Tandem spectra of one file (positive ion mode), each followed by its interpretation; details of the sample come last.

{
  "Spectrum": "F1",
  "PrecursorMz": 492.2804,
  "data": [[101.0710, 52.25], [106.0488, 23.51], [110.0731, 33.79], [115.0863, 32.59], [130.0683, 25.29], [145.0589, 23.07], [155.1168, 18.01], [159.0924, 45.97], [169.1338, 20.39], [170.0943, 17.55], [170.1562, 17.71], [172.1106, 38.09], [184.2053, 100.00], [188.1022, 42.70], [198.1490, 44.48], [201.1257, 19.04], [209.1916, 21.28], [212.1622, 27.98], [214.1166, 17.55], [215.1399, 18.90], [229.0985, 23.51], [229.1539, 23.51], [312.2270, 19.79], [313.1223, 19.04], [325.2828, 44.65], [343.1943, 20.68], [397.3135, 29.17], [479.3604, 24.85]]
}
Small ions: 115.0863 C5H11N2O+, 106.0488 C3H8NO3+, 101.0710 C4H9N2O+. Retention 5.5 min.

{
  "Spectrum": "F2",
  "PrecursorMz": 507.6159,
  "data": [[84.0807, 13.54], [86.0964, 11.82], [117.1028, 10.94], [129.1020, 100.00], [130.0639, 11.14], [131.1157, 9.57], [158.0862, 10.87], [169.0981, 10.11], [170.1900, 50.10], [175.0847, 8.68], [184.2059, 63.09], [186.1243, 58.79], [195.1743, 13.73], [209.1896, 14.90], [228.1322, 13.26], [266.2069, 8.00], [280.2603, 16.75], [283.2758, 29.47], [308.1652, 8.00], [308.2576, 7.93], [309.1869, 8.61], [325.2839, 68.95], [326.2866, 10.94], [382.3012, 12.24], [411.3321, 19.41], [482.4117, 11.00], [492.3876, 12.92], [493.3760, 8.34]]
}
Small ions: 170.1900 C11H24N+, 117.1028 C5H13N2O+, 86.0964 C5H12N+, 84.0807 C5H10N+. Retention 5.5 min.

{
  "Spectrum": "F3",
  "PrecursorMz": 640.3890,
  "data": [[84.0438, 30.47, "C4H6NO+"], [85.0276, 11.33, "C4H5O2+"], [96.0447, 17.70, "C5H6NO+"], [97.0277, 8.70, "C5H5O2+"], [98.0355, 6.75], [109.0285, 8.70, "C6H5O2+"], [126.0558, 43.51, "C6H8NO2+"], [127.0402, 7.88, "C6H7O3+"], [144.0656, 84.47, "C6H10NO3+"], [145.0483, 16.96, "C6H9O4+"], [162.0772, 14.18, "C6H12NO4+"], [175.1396, 6.75], [185.1695, 6.68], [229.1531, 10.73], [242.2451, 8.10], [308.2582, 100.00, "C19H34NO2+"], [309.2614, 13.57], [320.2544, 16.28], [321.2617, 10.95], [322.2626, 6.75, "C16H36NO5+"], [350.2644, 15.45], [368.2765, 34.13, "C21H38NO4+"], [369.2848, 15.38], [386.2892, 88.28, "C21H40NO5+"], [387.2911, 24.16], [388.2955, 7.50], [548.3399, 37.82, "C27H50NO10+"], [549.3411, 16.28]]
}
C30H58NO13+; most likely C30H57NO13 as [M+H]+. No structure assigned. Confidence 0.79. Retention 5.6 min.

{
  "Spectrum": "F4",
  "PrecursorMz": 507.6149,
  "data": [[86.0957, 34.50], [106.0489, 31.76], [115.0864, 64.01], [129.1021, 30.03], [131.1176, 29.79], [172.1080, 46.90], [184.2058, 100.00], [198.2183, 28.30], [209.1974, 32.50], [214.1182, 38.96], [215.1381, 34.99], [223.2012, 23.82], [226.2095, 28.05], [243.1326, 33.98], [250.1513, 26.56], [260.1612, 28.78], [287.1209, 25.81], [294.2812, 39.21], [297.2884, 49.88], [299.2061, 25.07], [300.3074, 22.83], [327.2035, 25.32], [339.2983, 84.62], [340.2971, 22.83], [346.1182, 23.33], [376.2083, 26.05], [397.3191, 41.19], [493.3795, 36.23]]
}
Small ions: 115.0864 C5H11N2O+, 106.0489 C3H8NO3+, 86.0957 C5H12N+. Retention 5.6 min.

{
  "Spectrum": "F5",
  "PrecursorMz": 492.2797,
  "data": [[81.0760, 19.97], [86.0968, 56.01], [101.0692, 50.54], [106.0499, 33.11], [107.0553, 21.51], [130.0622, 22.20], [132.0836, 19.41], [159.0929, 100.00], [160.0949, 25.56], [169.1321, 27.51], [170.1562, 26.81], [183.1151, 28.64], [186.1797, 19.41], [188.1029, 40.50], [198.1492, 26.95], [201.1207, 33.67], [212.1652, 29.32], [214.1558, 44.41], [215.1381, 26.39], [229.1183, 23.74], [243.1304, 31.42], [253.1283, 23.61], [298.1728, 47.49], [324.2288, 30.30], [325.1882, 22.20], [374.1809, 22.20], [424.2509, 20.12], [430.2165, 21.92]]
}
Small ions: 101.0692 C4H9N2O+, 86.0968 C5H12N+. Retention 5.7 min.

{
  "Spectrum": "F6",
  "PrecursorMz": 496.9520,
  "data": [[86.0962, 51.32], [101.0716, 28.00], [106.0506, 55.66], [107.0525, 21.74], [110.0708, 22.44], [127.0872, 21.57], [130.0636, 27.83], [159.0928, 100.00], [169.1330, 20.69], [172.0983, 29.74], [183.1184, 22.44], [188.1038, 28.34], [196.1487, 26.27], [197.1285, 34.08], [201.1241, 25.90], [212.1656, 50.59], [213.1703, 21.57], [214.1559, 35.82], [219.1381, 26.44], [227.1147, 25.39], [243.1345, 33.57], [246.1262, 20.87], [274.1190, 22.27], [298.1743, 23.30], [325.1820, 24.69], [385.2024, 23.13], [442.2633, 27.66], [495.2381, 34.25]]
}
Small ions: 101.0716 C4H9N2O+, 86.0962 C5H12N+. Retention 5.7 min.

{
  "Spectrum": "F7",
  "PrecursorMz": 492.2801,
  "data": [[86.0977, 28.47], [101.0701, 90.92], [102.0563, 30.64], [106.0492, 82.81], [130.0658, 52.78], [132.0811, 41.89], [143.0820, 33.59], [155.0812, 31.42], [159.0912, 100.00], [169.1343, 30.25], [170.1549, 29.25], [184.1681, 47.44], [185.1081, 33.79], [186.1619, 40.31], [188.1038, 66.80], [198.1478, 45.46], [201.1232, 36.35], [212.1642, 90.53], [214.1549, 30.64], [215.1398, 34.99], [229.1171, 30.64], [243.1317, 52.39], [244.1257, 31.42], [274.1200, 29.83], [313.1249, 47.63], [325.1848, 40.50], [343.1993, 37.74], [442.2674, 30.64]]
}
Small ions: 106.0492 C3H8NO3+, 102.0563 C4H8NO2+, 101.0701 C4H9N2O+, 86.0977 C5H12N+. Retention 5.7 min.

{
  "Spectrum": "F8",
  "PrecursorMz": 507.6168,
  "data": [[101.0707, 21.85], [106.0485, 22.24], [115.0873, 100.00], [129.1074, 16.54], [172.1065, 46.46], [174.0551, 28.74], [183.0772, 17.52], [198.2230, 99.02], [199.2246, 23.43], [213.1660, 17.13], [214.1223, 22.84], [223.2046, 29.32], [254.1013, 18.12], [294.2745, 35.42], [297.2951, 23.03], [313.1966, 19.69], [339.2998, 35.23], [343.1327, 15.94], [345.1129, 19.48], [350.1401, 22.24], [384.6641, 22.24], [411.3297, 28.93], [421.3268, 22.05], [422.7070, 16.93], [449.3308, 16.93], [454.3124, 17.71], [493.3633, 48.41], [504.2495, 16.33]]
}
Small ions: 115.0873 C5H11N2O+, 106.0485 C3H8NO3+, 101.0707 C4H9N2O+. Retention 5.8 min.

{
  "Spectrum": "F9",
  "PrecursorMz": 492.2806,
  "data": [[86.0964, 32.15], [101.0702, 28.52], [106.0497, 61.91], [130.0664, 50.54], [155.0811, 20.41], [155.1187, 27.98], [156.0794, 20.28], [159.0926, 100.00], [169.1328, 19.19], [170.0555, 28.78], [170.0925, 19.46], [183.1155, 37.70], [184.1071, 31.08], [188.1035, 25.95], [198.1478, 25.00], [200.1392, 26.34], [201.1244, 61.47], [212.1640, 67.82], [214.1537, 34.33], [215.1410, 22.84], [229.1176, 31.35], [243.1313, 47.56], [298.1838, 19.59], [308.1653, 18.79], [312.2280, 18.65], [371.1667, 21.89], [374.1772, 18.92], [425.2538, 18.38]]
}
Small ions: 106.0497 C3H8NO3+, 101.0702 C4H9N2O+, 86.0964 C5H12N+. Retention 5.8 min.

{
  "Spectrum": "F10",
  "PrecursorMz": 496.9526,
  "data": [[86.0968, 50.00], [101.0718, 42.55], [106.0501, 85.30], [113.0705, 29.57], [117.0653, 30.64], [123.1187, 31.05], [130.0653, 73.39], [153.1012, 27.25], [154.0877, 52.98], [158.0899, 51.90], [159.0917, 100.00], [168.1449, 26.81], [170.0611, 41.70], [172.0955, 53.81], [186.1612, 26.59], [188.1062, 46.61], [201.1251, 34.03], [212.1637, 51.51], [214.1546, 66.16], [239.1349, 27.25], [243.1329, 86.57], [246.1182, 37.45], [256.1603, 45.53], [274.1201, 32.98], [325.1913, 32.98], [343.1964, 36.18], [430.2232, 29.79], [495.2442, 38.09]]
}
Small ions: 123.1187 C9H15+, 101.0718 C4H9N2O+, 86.0968 C5H12N+. Retention 5.8 min.

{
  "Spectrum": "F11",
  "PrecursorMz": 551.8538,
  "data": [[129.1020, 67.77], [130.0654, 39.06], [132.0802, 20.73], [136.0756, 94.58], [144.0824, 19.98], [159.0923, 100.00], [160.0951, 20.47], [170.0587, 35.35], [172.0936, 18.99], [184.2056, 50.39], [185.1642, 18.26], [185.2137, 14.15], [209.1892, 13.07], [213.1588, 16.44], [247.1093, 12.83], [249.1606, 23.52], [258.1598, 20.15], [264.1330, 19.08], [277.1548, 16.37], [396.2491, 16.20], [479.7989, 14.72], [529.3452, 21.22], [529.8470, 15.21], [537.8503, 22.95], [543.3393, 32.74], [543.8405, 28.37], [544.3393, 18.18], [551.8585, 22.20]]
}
Unknown. Retention 5.8 min.

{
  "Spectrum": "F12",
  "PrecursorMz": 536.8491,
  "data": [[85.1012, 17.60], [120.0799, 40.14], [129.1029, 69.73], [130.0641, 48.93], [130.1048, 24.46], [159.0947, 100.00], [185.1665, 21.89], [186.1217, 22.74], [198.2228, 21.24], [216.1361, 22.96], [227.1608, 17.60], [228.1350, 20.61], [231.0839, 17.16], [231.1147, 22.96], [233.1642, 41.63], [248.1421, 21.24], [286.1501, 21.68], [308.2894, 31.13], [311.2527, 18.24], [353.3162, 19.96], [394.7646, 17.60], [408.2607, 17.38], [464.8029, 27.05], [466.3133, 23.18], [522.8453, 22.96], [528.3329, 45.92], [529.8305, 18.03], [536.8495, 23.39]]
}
Small ions: 85.1012 C6H13+. Retention 6.0 min.

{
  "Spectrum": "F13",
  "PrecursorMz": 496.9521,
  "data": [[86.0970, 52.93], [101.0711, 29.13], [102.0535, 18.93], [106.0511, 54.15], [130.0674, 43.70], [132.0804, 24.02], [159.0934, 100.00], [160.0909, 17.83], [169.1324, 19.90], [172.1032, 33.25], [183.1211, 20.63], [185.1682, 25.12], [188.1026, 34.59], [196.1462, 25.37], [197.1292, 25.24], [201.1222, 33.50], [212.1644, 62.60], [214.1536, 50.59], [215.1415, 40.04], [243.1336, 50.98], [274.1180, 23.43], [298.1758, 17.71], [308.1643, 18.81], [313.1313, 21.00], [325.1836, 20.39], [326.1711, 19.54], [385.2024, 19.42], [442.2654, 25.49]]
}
Small ions: 102.0535 C4H8NO2+, 101.0711 C4H9N2O+, 86.0970 C5H12N+. Retention 6.1 min.

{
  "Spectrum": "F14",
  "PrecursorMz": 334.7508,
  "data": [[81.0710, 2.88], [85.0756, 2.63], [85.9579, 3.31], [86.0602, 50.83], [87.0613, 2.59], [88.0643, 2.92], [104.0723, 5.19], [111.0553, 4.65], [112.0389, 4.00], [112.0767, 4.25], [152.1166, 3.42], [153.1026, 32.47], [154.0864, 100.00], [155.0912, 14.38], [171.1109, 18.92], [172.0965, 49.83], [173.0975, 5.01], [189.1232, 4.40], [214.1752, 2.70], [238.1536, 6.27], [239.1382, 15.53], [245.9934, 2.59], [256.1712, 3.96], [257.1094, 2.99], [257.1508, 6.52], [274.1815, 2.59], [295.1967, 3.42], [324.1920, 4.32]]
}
Small ions: 104.0723 C4H10NO2+, 86.0602 C4H8NO+. Retention 6.2 min.

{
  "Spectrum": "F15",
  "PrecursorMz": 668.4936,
  "data": [[86.0602, 31.47, "C4H8NO+"], [153.1048, 27.81], [154.0864, 74.95, "C8H12NO2+"], [155.0894, 16.58], [171.1112, 37.21], [172.0965, 100.00, "C8H14NO3+"], [189.1226, 62.55, "C8H17N2O3+"], [238.1541, 19.45, "C12H20N3O2+"], [256.1701, 25.98, "C17H22NO+"], [257.1515, 34.20], [258.1512, 16.05, "C16H20NO2+"], [274.1741, 73.78, "C12H24N3O4+"], [311.2775, 12.93, "C17H35N4O+"], [324.1905, 13.05], [341.2279, 20.63], [342.2005, 30.69], [359.2286, 57.03, "C16H31N4O5+"], [396.3225, 13.32], [408.2633, 14.88, "C20H34N5O4+"], [426.2693, 31.47, "C20H36N5O5+"], [428.2571, 19.32], [437.1922, 30.93], [480.3683, 22.33], [481.3867, 13.05], [565.4322, 14.23, "C31H57N4O5+"], [622.0391, 14.36], [650.4808, 17.49, "C35H64N5O6+"], [668.4928, 58.20, "C35H66N5O7+ precursor"]]
}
C35H66N5O7+; most likely C35H65N5O7 as [M+H]+. No structure assigned. Confidence 0.74. Retention 6.2 min.
Structure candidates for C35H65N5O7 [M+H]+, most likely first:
  CCCCCCCCCCCCCCC(=O)NCCCC(=O)NCCCC(=O)NCCCC(=O)NCCCC(=O)NCCCC(=O)O (in silico) 0.13
  other 0.87

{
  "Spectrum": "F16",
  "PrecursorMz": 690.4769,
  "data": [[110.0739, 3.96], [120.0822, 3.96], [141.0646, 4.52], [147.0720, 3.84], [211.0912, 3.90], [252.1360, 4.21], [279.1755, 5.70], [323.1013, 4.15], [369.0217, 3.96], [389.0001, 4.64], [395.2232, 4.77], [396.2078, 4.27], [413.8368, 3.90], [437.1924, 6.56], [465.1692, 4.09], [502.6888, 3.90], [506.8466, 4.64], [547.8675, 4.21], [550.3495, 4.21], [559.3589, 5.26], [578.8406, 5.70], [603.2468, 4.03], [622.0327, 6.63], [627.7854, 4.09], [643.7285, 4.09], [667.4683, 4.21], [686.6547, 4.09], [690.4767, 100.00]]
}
Tentative composition C35H65N5NaO7+. Another ion of the same compound would help confirm this. Retention 6.2 min.

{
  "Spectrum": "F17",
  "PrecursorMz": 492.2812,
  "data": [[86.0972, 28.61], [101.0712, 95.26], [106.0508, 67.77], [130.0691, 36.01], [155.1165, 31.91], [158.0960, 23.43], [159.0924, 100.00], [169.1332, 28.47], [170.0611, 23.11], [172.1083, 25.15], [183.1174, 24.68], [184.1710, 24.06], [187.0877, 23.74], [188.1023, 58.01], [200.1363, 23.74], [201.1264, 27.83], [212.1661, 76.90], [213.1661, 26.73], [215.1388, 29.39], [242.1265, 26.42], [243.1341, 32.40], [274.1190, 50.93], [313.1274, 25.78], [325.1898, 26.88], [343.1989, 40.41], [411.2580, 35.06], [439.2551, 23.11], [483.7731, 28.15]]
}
Small ions: 101.0712 C4H9N2O+, 86.0972 C5H12N+. Retention 6.3 min.

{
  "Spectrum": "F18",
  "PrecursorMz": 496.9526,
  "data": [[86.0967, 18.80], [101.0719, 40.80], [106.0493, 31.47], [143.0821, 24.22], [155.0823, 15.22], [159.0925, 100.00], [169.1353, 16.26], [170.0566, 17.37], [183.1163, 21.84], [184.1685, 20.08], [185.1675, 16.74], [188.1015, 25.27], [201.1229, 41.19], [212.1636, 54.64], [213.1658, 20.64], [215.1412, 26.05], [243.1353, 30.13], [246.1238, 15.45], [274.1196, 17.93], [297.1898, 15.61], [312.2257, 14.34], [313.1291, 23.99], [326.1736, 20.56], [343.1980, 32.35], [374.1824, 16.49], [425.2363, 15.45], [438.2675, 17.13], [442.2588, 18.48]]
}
Small ions: 106.0493 C3H8NO3+, 101.0719 C4H9N2O+, 86.0967 C5H12N+. Retention 6.6 min.

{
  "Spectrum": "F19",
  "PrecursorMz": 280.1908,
  "data": [[74.0928, 8.97], [108.0820, 12.16, "C7H10N+"], [110.0694, 10.42], [110.0979, 9.99, "C7H12N+"], [113.1029, 8.97], [117.0347, 9.26, "C8H5O+"], [137.0982, 9.26], [138.0704, 8.54], [138.0920, 8.97, "C8H12NO+"], [140.9961, 8.69], [149.0268, 9.26], [150.0923, 14.48, "C9H12NO+"], [152.1074, 16.36, "C9H14NO+"], [154.0695, 8.69], [165.0660, 8.97], [168.0882, 9.70], [176.0589, 8.83], [177.0765, 9.55], [195.0891, 22.72], [209.1319, 8.97, "C16H17+"], [222.1522, 10.27], [224.1291, 100.00, "C12H18NO3+"], [225.1307, 26.34], [228.7662, 11.43], [242.2791, 9.12], [246.1995, 8.69], [275.1695, 9.84], [280.1890, 40.23, "C16H26NO3+ precursor"]]
}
Tentative composition C16H26NO3+. Confidence 0.89. Retention 6.7 min.

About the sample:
Source given for the study: environmental samples
MS platform: maXis
Preparation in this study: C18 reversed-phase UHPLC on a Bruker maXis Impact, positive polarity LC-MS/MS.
Material: bacterial isolate
Setting: cave
Title: Cave Bacteria Metabolic Profiling
